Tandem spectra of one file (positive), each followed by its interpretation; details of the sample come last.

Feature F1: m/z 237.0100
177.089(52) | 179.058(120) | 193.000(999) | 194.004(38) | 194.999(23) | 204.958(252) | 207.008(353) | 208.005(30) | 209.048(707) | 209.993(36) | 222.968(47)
Likely inorganic or metal-containing ion. This scan alone may not settle the call. Retention 12.7 min.

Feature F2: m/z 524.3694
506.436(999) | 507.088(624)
Tentative composition C26H55NO7P+. This scan alone may not settle the call. Some main peaks are unassigned, so the spectrum may be mixed. Retention 12.8 min.

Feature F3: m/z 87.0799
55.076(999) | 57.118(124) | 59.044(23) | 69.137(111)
Tentative composition C5H11O+. This scan alone may not settle the call. Some main peaks are unassigned, so the spectrum may be mixed. Retention 13.1 min.

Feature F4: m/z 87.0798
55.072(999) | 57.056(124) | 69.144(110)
Tentative composition C5H11O+. This scan alone may not settle the call. Some main peaks are unassigned, so the spectrum may be mixed. Retention 13.2 min.

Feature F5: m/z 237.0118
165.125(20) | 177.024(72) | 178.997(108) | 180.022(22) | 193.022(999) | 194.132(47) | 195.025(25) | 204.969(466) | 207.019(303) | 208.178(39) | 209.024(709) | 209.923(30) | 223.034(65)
Likely inorganic or metal-containing ion. This scan alone may not settle the call. Retention 13.2 min.

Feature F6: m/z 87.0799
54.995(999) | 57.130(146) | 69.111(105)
Ion formula C5H11O+; adduct and structure open. This scan alone may not settle the call. Some main peaks are unassigned, so the spectrum may be mixed. Retention 13.2 min.

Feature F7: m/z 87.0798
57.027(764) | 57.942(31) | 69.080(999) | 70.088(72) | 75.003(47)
Tentative composition C5H11O+. This scan alone may not settle the call. Some main peaks are unassigned, so the spectrum may be mixed. Retention 13.3 min.

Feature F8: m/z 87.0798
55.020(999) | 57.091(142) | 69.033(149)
Tentative composition C5H11O+. This scan alone may not settle the call. Some main peaks are unassigned, so the spectrum may be mixed. Retention 13.3 min.

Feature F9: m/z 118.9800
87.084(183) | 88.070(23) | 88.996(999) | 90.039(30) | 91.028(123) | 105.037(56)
Likely inorganic or metal-containing ion. This scan alone may not settle the call. Retention 13.3 min.

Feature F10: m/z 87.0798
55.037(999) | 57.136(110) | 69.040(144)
Ion formula C5H11O+; adduct and structure open. This scan alone may not settle the call. Some main peaks are unassigned, so the spectrum may be mixed. Retention 13.3 min.

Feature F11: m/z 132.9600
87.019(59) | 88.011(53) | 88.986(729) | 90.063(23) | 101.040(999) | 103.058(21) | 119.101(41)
Likely inorganic or metal-containing ion. This scan alone may not settle the call. Retention 13.4 min.

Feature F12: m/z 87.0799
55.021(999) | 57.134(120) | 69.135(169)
Tentative composition C5H11O+. This scan alone may not settle the call. Some main peaks are unassigned, so the spectrum may be mixed. Retention 13.4 min.

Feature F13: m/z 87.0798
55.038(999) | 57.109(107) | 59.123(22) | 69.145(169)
Tentative composition C5H11O+. This scan alone may not settle the call. Some main peaks are unassigned, so the spectrum may be mixed. Retention 13.4 min.

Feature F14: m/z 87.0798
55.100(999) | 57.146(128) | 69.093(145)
Tentative composition C5H11O+. This scan alone may not settle the call. Some main peaks are unassigned, so the spectrum may be mixed. Retention 13.5 min.

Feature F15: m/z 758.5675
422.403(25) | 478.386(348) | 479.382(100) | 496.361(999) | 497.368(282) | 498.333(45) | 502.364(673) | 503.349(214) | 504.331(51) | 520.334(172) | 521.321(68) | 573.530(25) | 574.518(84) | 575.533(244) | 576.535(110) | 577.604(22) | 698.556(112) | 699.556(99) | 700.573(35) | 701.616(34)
Tentative composition C42H81NO8P+. This scan alone may not settle the call. Retention 13.5 min.

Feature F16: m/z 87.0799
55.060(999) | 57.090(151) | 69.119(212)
Ion formula C5H11O+; adduct and structure open. This scan alone may not settle the call. Some main peaks are unassigned, so the spectrum may be mixed. Retention 13.5 min.

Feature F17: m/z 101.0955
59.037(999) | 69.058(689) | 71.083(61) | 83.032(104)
Ion formula C6H13O+; adduct and structure open. This scan alone may not settle the call. Some main peaks are unassigned, so the spectrum may be mixed. Retention 13.5 min.

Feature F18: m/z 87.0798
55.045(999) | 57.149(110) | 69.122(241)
Tentative composition C5H11O+. This scan alone may not settle the call. Some main peaks are unassigned, so the spectrum may be mixed. Retention 13.5 min.

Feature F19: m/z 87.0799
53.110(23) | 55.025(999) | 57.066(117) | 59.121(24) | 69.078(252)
Tentative composition C5H11O+. This scan alone may not settle the call. Some main peaks are unassigned, so the spectrum may be mixed. Retention 13.5 min.

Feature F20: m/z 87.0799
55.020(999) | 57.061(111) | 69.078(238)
Tentative composition C5H11O+. This scan alone may not settle the call. Some main peaks are unassigned, so the spectrum may be mixed. Retention 13.6 min.

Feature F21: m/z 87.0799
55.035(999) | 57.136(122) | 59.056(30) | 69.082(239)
Tentative composition C5H11O+. This scan alone may not settle the call. Some main peaks are unassigned, so the spectrum may be mixed. Retention 13.6 min.

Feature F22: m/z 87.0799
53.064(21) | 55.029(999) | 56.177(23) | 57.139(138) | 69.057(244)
Tentative composition C5H11O+. This scan alone may not settle the call. Some main peaks are unassigned, so the spectrum may be mixed. Retention 13.6 min.

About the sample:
MS platform: LTQ Orbitrap Velos (Thermo Scientific)
Preparation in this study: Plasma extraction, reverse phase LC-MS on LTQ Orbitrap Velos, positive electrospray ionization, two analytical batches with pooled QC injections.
Run type: pooled QC
Dataset: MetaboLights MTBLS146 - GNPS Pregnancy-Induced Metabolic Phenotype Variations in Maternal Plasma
